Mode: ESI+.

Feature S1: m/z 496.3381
{"peakList": {"115.0869": [999, "C5H11N2O+"], "102.0553": [385, "C4H8NO2+"], "84.0450": [289, "C4H6NO+"], "70.0658": [272, "C4H8N+"], "224.2461": 171, "252.2322": [90, "C16H30NO+"], "456.3516": 59, "84.0499": 55, "376.0737": 54, "108.0898": 53}}
What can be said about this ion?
Best ion formula, uncertain: C26H46N3O6+. RT = 5.3 min

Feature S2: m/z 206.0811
{"peakList": {"206.0811": [999, "C11H12NO3+ (precursor)"], "116.0532": 125, "108.0811": [70, "C7H10N+ (C4H2O3 lost)"], "160.0756": [66, "C10H10NO+ (CH2O2 lost)"], "150.0916": [48, "C9H12NO+ (C2O2 lost)"], "88.0219": 45, "119.0856": [29, "C9H11+ (C2HNO3 lost)"], "91.0546": [26, "C7H7+ (C4H5NO3 lost)"], "181.9462": 19}}
What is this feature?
Best ion formula, uncertain: C11H12NO3+. This spectrum alone may not be enough to confirm it. RT = 5.0 min

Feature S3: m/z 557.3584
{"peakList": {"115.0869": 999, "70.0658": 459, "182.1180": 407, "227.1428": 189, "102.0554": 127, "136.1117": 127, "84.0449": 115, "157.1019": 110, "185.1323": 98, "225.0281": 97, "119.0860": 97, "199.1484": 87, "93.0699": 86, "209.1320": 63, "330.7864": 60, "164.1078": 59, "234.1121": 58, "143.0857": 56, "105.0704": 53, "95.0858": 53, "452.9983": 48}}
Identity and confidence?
Ranked ion formulas (unconfirmed): C32H49N2O6+, score 0.66. Under C32H49N2O6+: main product ions: 234.1121 C13H16NO3+, 227.1428 C16H19O+, 209.1320 C16H17+, 199.1484 C15H19+, 185.1323 C14H17+, 182.1180 C10H16NO2+, 164.1078 C10H14NO+, 157.1019 C12H13+, 143.0857 C11H11+, 136.1117 C9H14N+, 119.0860 C9H11+, 115.0869 C5H11N2O+, 105.0704 C8H9+, 102.0554 C4H8NO2+, 95.0858 C7H11+, 93.0699 C7H9+, 84.0449 C4H6NO+, 70.0658 C4H8N+. RT = 4.9 min

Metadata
The study covers: Botrytis cinerea, Bacillus subtilis
Mass spectrometer: Q Exactive HF
Run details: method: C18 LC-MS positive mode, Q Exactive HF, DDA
Project: Botrytis-Bacillus - Interaction
Accession: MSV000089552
